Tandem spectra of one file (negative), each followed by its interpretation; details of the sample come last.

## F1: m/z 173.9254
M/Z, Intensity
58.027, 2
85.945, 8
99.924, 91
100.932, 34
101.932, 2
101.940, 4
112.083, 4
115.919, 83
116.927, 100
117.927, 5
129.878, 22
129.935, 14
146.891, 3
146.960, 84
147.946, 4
Likely inorganic or metal-containing ion. Confidence 0.80. RT = 3.7 min CE 21.5.

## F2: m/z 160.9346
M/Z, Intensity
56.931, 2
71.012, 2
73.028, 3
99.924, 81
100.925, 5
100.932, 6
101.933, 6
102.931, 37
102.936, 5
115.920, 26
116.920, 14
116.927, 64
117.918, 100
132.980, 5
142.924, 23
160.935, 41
Likely inorganic or metal-containing ion. Confidence 0.80. The spectrum may be mixed. RT = 3.7 min CE 21.5.

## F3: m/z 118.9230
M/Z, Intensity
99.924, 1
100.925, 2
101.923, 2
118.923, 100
Likely inorganic or metal-containing ion. Confidence 0.80. RT = 3.7 min CE 21.5.

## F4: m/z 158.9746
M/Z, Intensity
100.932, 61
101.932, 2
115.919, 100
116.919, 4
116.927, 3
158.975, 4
Likely inorganic or metal-containing ion. Confidence 0.80. RT = 3.7 min CE 21.5.

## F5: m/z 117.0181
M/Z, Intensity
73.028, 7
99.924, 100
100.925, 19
Likely inorganic or metal-containing ion. Confidence 0.80. The spectrum may be mixed. RT = 3.7 min CE 21.5.

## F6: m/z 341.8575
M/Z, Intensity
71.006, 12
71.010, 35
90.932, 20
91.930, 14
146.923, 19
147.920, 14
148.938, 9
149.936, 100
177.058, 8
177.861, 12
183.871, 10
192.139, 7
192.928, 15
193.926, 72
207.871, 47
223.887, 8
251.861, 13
Likely inorganic or metal-containing ion. Confidence 0.80. RT = 3.7 min CE 21.5.

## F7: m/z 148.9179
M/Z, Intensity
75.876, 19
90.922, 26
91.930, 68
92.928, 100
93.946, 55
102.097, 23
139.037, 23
Likely inorganic or metal-containing ion. Confidence 0.80. RT = 3.7 min CE 21.5.

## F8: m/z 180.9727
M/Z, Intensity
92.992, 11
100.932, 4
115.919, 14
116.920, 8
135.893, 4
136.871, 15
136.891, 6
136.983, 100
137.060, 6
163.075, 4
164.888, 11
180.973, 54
Likely inorganic or metal-containing ion. Confidence 0.80. RT = 3.7 min CE 21.5.

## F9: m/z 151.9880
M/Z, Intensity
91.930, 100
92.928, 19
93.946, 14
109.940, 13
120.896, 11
Likely inorganic or metal-containing ion. Confidence 0.80. RT = 3.7 min CE 21.5.

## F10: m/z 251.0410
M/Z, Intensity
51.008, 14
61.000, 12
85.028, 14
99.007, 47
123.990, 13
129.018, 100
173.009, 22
Ion formula C8H11O9-; adduct and structure open. RT = 3.7 min CE 21.5.

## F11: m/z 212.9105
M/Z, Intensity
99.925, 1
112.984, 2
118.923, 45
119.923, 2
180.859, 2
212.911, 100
Likely inorganic or metal-containing ion. Confidence 0.80. RT = 3.7 min CE 21.5.

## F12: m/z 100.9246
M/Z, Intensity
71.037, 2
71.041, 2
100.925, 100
Likely inorganic or metal-containing ion. A better scan would help confirm this. Confidence 0.78. The spectrum may be mixed. RT = 3.7 min CE 21.5.

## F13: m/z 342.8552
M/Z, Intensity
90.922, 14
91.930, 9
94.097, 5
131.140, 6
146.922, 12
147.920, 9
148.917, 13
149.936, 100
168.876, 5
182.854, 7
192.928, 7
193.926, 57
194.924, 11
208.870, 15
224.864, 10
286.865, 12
Likely inorganic or metal-containing ion. Confidence 0.80. RT = 3.7 min CE 21.5.

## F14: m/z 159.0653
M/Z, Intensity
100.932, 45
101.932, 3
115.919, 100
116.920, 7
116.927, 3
Likely inorganic or metal-containing ion. Confidence 0.80. The spectrum may be mixed. RT = 3.7 min CE 21.5.

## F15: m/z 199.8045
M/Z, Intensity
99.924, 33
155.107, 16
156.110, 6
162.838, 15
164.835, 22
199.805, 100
Likely inorganic or metal-containing ion. Confidence 0.80. The spectrum may be mixed. RT = 3.7 min CE 21.5.

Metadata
Sample origin: Solanum lycopersicum
Mass spectrometer: Thermo Q Exactive Plus Orbitrap
Study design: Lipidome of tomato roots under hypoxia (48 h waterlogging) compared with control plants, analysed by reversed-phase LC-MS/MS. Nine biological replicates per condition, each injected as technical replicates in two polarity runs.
Extract: isopropanol/chloroform/methanol lipid extraction
Strain: Moneymaker
Treatment: hypoxia (48 h waterlogging)
Method: C30 reversed phase, negative mode
Material: roots
Data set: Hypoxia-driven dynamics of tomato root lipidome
